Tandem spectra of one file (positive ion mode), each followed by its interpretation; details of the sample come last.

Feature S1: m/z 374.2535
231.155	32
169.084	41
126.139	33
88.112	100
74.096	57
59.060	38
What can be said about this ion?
Tentative composition C19H36NO6+. A better scan would help confirm this. Confidence 0.88. The spectrum may be mixed. Eluted at 7.5 min. Energy setting: 30.
Peak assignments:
m/z 74.096 C4H12N+
m/z 88.112 C5H14N+

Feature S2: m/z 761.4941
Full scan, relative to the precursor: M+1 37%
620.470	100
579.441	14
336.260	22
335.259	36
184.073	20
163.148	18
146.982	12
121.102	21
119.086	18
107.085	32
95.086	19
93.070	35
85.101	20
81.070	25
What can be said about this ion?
Tentative composition C43H71NO8P+. What was isolated is the M+1 isotope of that ion. Confidence 0.74. Eluted at 7.5 min. Energy setting: 30.

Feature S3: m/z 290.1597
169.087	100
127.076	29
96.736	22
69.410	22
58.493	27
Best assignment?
Composition C13H24NO6+; not identified further. A better scan would help confirm this. Confidence 0.91. The spectrum may be mixed. Eluted at 7.5 min. Energy setting: 30.
Peak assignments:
m/z 127.076 C7H11O2+
m/z 169.087 C9H13O3+
Chance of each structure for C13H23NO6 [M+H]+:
diethyl 2-[(2S)-4-methyl-1-nitropentan-2-yl]propanedioate, CCOC(=O)C(C(=O)OCC)C(CC(C)C)C[N+](=O)[O-] (30%)
none of these (70%)

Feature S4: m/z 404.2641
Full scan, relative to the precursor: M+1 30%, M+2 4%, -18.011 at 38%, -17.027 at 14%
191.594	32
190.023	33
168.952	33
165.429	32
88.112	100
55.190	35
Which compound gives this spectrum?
Tentative composition C20H38NO7+. This ion alone may not settle the call. Much of the strong signal is not assigned to this ion. Eluted at 7.6 min. Energy setting: 30.

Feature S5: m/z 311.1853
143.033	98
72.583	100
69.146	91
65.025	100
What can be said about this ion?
Tentative composition C17H27O5+. This ion alone may not settle the call. The spectrum may be mixed. Eluted at 7.6 min. Energy setting: 30.

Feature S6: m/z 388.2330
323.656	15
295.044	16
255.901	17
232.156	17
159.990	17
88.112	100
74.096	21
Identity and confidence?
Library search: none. Formula: undetermined. Fragments with one fitting formula: 88.112 C5H14N+, 74.096 C4H12N+. The spectrum may be mixed. Eluted at 7.5 min. Energy setting: 30.

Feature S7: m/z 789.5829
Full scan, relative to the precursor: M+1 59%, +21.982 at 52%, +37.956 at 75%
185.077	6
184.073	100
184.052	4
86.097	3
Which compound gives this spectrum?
Tentative composition C43H83NO9P+. Eluted at 7.5 min. Energy setting: 30.

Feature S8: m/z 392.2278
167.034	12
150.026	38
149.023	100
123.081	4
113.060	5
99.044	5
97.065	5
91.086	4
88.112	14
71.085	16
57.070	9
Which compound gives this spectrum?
Tentative composition C18H34NO8+. This spectrum alone may not be enough to confirm it. Confidence 0.73. The spectrum may be mixed. Eluted at 7.5 min. Energy setting: 30.
Peak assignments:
m/z 57.070 C4H9+
m/z 71.085 C5H11+
m/z 97.065 C6H9O+
m/z 99.044 C5H7O2+
m/z 113.060 C6H9O2+
m/z 123.081 C8H11O+
m/z 149.023 C8H5O3+
m/z 167.034 C8H7O4+

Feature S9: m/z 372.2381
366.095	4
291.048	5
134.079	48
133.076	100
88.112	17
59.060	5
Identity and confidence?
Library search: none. Formula: undetermined. Fragments with one fitting formula: 133.076 C8H9N2+, 88.112 C5H14N+. The spectrum may be mixed. Eluted at 7.5 min. Energy setting: 30.

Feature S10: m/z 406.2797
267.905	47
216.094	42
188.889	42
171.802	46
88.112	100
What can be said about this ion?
Tentative composition C20H40NO7+. This ion alone may not settle the call. The spectrum may be mixed. Eluted at 7.6 min. Energy setting: 30.

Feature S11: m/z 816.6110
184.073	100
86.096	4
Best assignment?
Tentative composition C45H87NO9P+. The spectrum may be mixed. Eluted at 7.6 min. Energy setting: 30.
Peak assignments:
m/z 184.073 C5H15NO4P+

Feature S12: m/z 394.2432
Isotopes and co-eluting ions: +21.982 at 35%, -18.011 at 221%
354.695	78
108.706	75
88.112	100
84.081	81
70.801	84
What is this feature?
Tentative composition C18H36NO8+. This ion alone may not settle the call. Much of the strong signal is not assigned to this ion. Eluted at 7.5 min. Energy setting: 30.

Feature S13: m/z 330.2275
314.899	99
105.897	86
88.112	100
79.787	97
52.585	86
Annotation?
Tentative composition C17H32NO5+. Much of the strong signal is not assigned to this ion. The spectrum may be mixed. Eluted at 7.6 min. Energy setting: 30.

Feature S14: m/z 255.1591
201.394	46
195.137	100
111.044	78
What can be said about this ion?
Tentative composition C14H23O4+. A better scan would help confirm this. Confidence 0.83. The spectrum may be mixed. Eluted at 7.5 min. Energy setting: 30.
Peak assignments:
m/z 111.044 C6H7O2+
m/z 195.137 C12H19O2+

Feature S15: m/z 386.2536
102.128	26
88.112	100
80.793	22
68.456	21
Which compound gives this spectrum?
Tentative composition C20H36NO6+. A better scan would help confirm this. Confidence 0.77. The spectrum may be mixed. Eluted at 7.5 min. Energy setting: 30.
Peak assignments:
m/z 88.112 C5H14N+
m/z 102.128 C6H16N+

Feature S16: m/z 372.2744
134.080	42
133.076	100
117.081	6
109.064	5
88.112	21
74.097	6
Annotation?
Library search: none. Formula: undetermined. Fragments with one fitting formula: 133.076 C8H9N2+, 88.112 C5H14N+, 74.097 C4H12N+. The spectrum may be mixed. Eluted at 7.5 min. Energy setting: 30.

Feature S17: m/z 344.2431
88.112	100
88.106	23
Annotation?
Tentative composition C18H34NO5+. A better scan would help confirm this. Confidence 0.83. The spectrum may be mixed. Eluted at 7.5 min. Energy setting: 30.
Peak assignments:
m/z 88.112 C5H14N+

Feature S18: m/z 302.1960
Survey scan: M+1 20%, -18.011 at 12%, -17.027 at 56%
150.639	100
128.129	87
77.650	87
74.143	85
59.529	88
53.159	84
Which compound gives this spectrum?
Tentative composition C15H28NO5+. A better scan would help confirm this. Much of the strong signal is not assigned to this ion. Eluted at 7.6 min. Energy setting: 30.

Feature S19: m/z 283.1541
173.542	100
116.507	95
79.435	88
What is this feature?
Tentative composition C15H23O5+. A better scan would help confirm this. Much of the strong signal is not assigned to this ion. The spectrum may be mixed. Eluted at 7.5 min. Energy setting: 30.

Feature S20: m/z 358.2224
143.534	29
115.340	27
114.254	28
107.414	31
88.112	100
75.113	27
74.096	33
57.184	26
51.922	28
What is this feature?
Tentative composition C18H32NO6+. This ion alone may not settle the call. Much of the strong signal is not assigned to this ion. The spectrum may be mixed. Eluted at 7.5 min. Energy setting: 30.

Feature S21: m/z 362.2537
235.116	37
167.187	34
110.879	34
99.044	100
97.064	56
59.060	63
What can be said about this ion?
Tentative composition C18H36NO6+. The spectrum may be mixed. Eluted at 7.6 min. Energy setting: 30.

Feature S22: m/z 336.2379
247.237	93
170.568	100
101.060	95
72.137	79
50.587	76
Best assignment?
Composition C16H34NO6+; not identified further. A better scan would help confirm this. Much of the strong signal is not assigned to this ion. The spectrum may be mixed. Eluted at 7.5 min. Energy setting: 30.

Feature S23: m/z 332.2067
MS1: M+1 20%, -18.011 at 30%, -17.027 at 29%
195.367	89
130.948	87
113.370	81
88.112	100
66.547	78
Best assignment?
Tentative composition C16H30NO6+. A better scan would help confirm this. Much of the strong signal is not assigned to this ion. Eluted at 7.6 min. Energy setting: 30.

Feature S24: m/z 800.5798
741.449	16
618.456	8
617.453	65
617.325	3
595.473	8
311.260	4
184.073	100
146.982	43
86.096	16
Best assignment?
C44H83NO9P+; most likely C44H82NO9P as [M+H]+. No structure assigned. Confidence 0.73. The spectrum may be mixed. Eluted at 7.6 min. Energy setting: 30.
Peak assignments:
m/z 86.096 C5H12N+
m/z 184.073 C5H15NO4P+
m/z 617.453 C34H66O7P+

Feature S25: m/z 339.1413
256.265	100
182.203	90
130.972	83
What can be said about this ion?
Composition C15H24NaO7+; not identified further. This ion alone may not settle the call. Much of the strong signal is not assigned to this ion. The spectrum may be mixed. Eluted at 7.6 min. Energy setting: 30.

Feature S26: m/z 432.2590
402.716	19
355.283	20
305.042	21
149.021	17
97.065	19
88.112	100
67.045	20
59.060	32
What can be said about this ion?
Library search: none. Formula: undetermined. Fragments with one fitting formula: 97.065 C6H9O+, 88.112 C5H14N+, 59.060 C2H7N2+. The spectrum may be mixed. Eluted at 7.6 min. Energy setting: 30.

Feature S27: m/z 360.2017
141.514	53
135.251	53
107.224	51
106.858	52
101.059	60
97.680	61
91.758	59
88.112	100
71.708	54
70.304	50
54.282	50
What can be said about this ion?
Tentative composition C17H30NO7+. This ion alone may not settle the call. Much of the strong signal is not assigned to this ion. The spectrum may be mixed. Eluted at 7.6 min. Energy setting: 30.

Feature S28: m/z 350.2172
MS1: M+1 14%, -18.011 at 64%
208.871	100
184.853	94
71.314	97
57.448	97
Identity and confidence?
Tentative composition C16H32NO7+. This ion alone may not settle the call. Much of the strong signal is not assigned to this ion. Eluted at 7.5 min. Energy setting: 30.

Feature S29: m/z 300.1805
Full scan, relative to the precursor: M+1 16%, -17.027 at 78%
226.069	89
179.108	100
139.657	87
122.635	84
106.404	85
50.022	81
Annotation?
Tentative composition C15H26NO5+. A better scan would help confirm this. Much of the strong signal is not assigned to this ion. Eluted at 7.6 min. Energy setting: 30.

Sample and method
Organism: Caenorhabditis elegans
Instrument: Thermo Orbitrap ID-X Tribrid
Run details: material: whole worms (day 1 adults); time: day 1 adult; medium: NGM plates with OP50, 51 mM NaCl; genotype: osm-8(dr170) mutant; method: positive mode lipidomics, C18; sample source: C.Elegans tissue
Study: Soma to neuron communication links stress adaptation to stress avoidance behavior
